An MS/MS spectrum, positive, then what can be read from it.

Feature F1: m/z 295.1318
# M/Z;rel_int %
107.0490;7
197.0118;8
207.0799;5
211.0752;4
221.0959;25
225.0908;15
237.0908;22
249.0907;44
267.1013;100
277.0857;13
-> Best ion formula, uncertain: C19H19O3+. This scan alone may not settle the call. Eluted at 3.4 min.
Assigned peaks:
  267.1013 C17H15O3+
  249.0907 C17H13O2+
  237.0908 C16H13O2+
  225.0908 C15H13O2+
  221.0959 C16H13O+
  211.0752 C14H11O2+
  207.0799 C15H11O+
  107.0490 C7H7O+

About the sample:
Source given for the study: environmental samples
MS platform: Q Exactive
Sample: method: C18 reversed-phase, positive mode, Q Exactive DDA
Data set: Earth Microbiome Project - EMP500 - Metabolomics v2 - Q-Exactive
